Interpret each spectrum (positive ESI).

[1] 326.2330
**large [over 50%]** 99.0442 [C5H7O2+]
**medium [15 to 50%]** 311.1861
**small [up to 15%]** 81.0701 [C6H9+], 93.0700 [C7H9+], 95.0493 [C6H7O+], 95.0857 [C7H11+], 109.0649 [C7H9O+], 109.1013 [C8H13+], 123.0802 [C8H11O+], 137.0964 [C9H13O+], 229.1081, 293.1752
Annotation: Best ion formula, uncertain: C18H32NO4+. Confidence 0.90. Retention 9.0 min.

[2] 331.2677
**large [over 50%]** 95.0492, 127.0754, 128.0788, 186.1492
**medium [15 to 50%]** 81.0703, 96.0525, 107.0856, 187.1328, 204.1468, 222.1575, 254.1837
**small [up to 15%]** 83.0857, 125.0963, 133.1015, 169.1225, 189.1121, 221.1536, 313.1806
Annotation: By mass alone: 127.0754 C7H11O2+, 125.0963 C8H13O+, 107.0856 C8H11+, 95.0492 C6H7O+, 83.0857 C6H11+, 81.0703 C6H9+. Formula: undetermined. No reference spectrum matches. Retention 9.0 min.

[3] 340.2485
**large [over 50%]** 154.1227 [C9H16NO+], 186.1490 [C10H20NO2+]
**medium [15 to 50%]** 140.1070 [C8H14NO+], 158.1178 [C8H16NO2+]
**small [up to 15%]** 95.0856 [C7H11+], 109.1013 [C8H13+]
Annotation: C19H34NO4+; most likely C19H33NO4 as [M+H]+. No structure assigned. Confidence 0.72. Retention 10.6 min.

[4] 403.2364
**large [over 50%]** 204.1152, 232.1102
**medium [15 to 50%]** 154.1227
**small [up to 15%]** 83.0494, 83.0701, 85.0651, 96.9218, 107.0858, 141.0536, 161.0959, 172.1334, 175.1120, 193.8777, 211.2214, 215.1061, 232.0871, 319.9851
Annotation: By mass alone: 172.1334 C9H18NO2+, 154.1227 C9H16NO+, 85.0651 C5H9O+. Ranked ion formulas (unconfirmed): C20H36ClN2O4+ (score 0.08, explains 76%). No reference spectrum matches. Retention 7.8 min.

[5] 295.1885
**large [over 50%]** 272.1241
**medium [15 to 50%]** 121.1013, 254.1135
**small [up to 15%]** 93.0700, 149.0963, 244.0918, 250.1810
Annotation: By mass alone: 93.0700 C7H9+. Formula: undetermined. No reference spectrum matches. Retention 7.9 min.

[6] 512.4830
**large [over 50%]** 81.0701 [C6H9+], 98.0965 [C6H12N+], 248.2375 [C17H30N+], 512.4830 [precursor]
**medium [15 to 50%]** 95.0857 [C7H11+], 107.0854 [C8H11+], 109.1013 [C8H13+], 121.1012 [C9H13+], 135.1167 [C10H15+], 149.1331 [C11H17+], 308.2954 [C20H38NO+]
**small [up to 15%]** 93.0699 [C7H9+], 123.1168 [C9H15+], 137.1328 [C10H17+], 166.1595 [C11H20N+], 175.1487 [C13H19+], 231.2112 [C17H27+], 283.2638
Annotation: Best ion formula, uncertain: C35H62NO+. Confidence 0.74. Retention 12.9 min.

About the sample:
Source given for the study: environmental samples
Instrument: Q Exactive
Study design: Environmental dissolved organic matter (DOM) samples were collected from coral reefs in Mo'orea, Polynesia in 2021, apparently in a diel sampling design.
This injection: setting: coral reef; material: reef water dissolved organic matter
Project: Moorea2021 Diel PearlJam Recharge
